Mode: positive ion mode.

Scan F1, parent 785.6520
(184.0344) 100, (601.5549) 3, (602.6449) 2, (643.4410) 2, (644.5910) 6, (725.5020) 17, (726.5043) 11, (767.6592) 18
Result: Best ion formula, uncertain: C45H90N2O6P+. Much of the strong signal is not assigned to this ion. Eluted at 22.0 min.

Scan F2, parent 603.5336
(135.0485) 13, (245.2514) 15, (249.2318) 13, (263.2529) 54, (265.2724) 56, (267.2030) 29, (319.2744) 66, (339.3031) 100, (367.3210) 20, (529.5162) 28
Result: Composition C39H71O4+; not identified further. This scan alone may not settle the call. Much of the strong signal is not assigned to this ion. Eluted at 21.2 min.

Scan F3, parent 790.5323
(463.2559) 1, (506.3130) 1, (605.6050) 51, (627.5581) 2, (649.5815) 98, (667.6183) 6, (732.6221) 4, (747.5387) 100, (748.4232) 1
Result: Best ion formula, uncertain: C43H78NNaO8P+. This scan alone may not settle the call. Eluted at 21.1 min.

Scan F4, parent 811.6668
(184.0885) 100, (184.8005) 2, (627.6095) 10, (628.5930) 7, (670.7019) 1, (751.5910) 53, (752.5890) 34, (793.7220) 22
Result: Best ion formula, uncertain: C47H92N2O6P+. This scan alone may not settle the call. Eluted at 22.2 min.

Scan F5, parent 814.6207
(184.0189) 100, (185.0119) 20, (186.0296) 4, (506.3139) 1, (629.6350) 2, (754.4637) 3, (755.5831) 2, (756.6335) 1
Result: Best ion formula, uncertain: C46H87NO8P+. The selected precursor is its M+2 isotope peak. Eluted at 21.3 min.

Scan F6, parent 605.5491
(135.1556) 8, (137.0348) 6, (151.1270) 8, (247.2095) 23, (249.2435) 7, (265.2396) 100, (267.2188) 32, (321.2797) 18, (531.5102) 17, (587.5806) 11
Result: Best ion formula, uncertain: C39H73O4+. This scan alone may not settle the call. Eluted at 22.4 min.

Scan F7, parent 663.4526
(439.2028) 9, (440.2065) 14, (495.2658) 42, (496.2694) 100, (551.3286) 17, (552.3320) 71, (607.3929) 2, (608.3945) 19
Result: [M+H]+ of C42H63O4P, probably Tris(2,4-di-tert-butylphenyl)phosphate, CC(C)(C)c1ccc(OP(=O)(Oc2ccc(C(C)(C)C)cc2C(C)(C)C)Oc2ccc(C(C)(C)C)cc2C(C)(C)C)c(C(C)(C)C)c1. Eluted at 21.0 min.

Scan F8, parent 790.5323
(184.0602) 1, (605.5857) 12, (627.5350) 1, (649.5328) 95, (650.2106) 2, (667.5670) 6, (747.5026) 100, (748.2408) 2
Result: Best ion formula, uncertain: C43H78NNaO8P+. Class: Glycerophospholipids. This scan alone may not settle the call. Eluted at 21.0 min.
Peaks: 649.5328: C40H74O4P+

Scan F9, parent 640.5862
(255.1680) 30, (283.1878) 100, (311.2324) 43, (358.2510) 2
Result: Best ion formula, uncertain: C39H78NO5+. Eluted at 21.3 min.

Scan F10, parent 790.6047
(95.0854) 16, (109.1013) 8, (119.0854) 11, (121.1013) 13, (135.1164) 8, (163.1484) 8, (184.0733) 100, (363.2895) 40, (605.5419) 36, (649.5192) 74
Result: Small ions: 163.1484 C12H19+, 135.1164 C10H15+, 121.1013 C9H13+, 119.0854 C9H11+, 109.1013 C8H13+, 95.0854 C7H11+. Eluted at 18.3 min.

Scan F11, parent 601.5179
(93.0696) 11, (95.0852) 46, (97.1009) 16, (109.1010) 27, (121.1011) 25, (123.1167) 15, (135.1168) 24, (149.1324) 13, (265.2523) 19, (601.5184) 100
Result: Likely formula C39H70O5 ([M+H-H2O]+, ion C39H69O4+). Eluted at 19.5 min.
Peaks: 93.0696: C7H9+; 95.0852: C7H11+; 97.1009: C7H13+; 109.1010: C8H13+; 121.1011: C9H13+; 123.1167: C9H15+; 135.1168: C10H15+; 149.1324: C11H17+; 265.2523: C18H33O+; 601.5184: C39H69O4+ precursor

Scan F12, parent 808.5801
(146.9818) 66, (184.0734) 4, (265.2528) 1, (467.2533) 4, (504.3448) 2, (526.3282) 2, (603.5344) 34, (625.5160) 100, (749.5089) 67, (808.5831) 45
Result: Best ion formula, uncertain: C44H84NNaO8P+. Class: Glycerophospholipids. Eluted at 20.6 min.
Peaks: 146.9818: C2H5NaO4P+; 467.2533: C23H41NaO6P+; 603.5344: C39H71O4+; 749.5089: C41H75NaO8P+ (loss of C3H9N); 808.5831: C44H84NNaO8P+ precursor

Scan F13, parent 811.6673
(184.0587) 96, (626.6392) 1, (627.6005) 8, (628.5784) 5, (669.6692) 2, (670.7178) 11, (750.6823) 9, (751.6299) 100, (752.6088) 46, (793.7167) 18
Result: Best ion formula, uncertain: C47H92N2O6P+. This scan alone may not settle the call. Eluted at 22.3 min.

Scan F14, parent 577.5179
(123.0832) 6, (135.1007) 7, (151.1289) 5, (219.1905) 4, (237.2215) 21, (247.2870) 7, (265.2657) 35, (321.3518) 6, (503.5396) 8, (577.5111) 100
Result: Unassigned. Eluted at 20.8 min.

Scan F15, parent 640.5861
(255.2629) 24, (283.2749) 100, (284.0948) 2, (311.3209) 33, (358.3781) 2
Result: Composition C39H78NO5+; not identified further. This scan alone may not settle the call. Much of the strong signal is not assigned to this ion. Eluted at 21.2 min.

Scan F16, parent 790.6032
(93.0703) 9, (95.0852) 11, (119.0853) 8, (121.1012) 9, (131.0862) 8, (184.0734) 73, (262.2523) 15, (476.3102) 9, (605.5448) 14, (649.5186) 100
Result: Small ions: 121.1012 C9H13+, 119.0853 C9H11+, 95.0852 C7H11+, 93.0703 C7H9+. Eluted at 18.6 min.

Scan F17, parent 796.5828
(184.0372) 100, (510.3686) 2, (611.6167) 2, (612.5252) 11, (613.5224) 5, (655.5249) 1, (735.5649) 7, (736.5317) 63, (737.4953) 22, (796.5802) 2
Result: Likely formula C45H82NO8P ([M+H]+, ion C45H83NO8P+). Class: Glycerophospholipids. This scan alone may not settle the call. Eluted at 19.6 min.
Peaks: 184.0372: C4H11NO5P+; 796.5802: C45H83NO8P+ precursor

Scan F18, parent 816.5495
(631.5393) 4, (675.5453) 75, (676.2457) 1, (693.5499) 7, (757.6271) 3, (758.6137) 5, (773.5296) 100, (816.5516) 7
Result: Composition C45H80NNaO8P+; not identified further. This scan alone may not settle the call. Eluted at 21.6 min.

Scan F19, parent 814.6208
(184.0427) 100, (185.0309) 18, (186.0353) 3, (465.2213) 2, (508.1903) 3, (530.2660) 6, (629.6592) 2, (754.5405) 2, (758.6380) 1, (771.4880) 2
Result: Likely the lipid PC 38:3 (C46H86NO8P, [M+H]+). The selected precursor is its M+2 isotope peak. Eluted at 21.7 min.

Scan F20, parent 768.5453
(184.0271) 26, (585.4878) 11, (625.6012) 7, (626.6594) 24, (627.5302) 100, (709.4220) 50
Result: Best ion formula, uncertain: C43H77NO8P+. The selected precursor is its M+2 isotope peak. Eluted at 19.8 min.

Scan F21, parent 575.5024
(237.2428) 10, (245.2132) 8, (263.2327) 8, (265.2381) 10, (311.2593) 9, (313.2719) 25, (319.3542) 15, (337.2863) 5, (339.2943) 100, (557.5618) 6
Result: Best ion formula, uncertain: C37H67O4+. Much of the strong signal is not assigned to this ion. Eluted at 22.4 min.

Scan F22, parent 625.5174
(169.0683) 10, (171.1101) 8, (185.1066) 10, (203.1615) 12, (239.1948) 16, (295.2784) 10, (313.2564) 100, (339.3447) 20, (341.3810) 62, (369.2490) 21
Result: Composition C41H69O4+; not identified further. This scan alone may not settle the call. Much of the strong signal is not assigned to this ion. Eluted at 19.9 min.

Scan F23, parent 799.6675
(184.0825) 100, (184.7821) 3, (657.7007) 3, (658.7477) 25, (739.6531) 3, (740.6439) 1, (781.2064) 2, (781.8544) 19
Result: Composition C46H92N2O6P+; not identified further. This scan alone may not settle the call. Eluted at 22.7 min.

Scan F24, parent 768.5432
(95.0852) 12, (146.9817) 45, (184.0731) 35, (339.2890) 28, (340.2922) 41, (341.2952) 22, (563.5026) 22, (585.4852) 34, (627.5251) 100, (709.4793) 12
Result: Best ion formula, uncertain: C43H77NO8P+. Class: Glycerophospholipids. The selected precursor is its M+2 isotope peak. Eluted at 19.2 min.

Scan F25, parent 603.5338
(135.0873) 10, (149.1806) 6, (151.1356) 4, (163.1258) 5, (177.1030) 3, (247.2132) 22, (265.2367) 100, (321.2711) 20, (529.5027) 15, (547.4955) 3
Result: Best ion formula, uncertain: C39H71O4+. Much of the strong signal is not assigned to this ion. Eluted at 21.0 min.

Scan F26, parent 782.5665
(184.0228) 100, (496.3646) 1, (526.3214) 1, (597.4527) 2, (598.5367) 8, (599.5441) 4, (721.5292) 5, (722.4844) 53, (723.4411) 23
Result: Best ion formula, uncertain: C44H81NO8P+. This scan alone may not settle the call. Eluted at 18.8 min.

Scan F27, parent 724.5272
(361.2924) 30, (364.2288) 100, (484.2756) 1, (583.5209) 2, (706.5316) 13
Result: Composition C41H75NO7P+; not identified further. This scan alone may not settle the call. Eluted at 20.0 min.

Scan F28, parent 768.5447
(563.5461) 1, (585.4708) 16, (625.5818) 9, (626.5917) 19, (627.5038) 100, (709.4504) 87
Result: Best ion formula, uncertain: C43H77NO8P+. The selected precursor is its M+2 isotope peak. Eluted at 19.4 min.

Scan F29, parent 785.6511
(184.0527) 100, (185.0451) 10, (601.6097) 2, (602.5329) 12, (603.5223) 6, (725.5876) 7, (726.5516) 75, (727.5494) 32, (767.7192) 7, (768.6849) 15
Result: Best ion formula, uncertain: C45H90N2O6P+. Much of the strong signal is not assigned to this ion. Eluted at 21.9 min.

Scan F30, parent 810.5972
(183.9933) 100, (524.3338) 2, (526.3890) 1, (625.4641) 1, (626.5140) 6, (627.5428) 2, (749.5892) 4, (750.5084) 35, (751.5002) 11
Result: Best ion formula, uncertain: C46H85NO8P+. This scan alone may not settle the call. Eluted at 20.6 min.

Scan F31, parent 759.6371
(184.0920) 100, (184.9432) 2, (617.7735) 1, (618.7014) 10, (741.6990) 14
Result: Best ion formula, uncertain: C43H88N2O6P+. This scan alone may not settle the call. Much of the strong signal is not assigned to this ion. Eluted at 22.1 min.

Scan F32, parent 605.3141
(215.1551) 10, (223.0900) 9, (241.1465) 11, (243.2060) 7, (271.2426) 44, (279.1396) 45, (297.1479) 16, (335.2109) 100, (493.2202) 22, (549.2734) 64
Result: Composition C33H51O6P2+; not identified further. This scan alone may not settle the call. Eluted at 20.1 min.

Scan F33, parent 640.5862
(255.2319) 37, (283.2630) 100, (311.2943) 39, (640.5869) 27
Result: Best ion formula, uncertain: C39H78NO5+. Eluted at 21.3 min.
Peaks: 255.2319: C16H31O2+; 283.2630: C18H35O2+; 311.2943: C20H39O2+; 640.5869: C39H78NO5+ precursor

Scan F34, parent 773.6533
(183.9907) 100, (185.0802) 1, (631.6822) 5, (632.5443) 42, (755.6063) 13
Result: Best ion formula, uncertain: C44H90N2O6P+. This scan alone may not settle the call. Eluted at 22.7 min.

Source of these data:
Sample origin: Homo sapiens
Acquired on: LTQ Orbitrap Velos
Run details: time: 24 h post infection; material: cultured cells (lipid extract); treatment: mock infection; method: positive ion mode lipidomics, LC-MS/MS; strain: Huh7 cell line
Title: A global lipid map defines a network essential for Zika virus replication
Tags: lipidomics, Zika virus
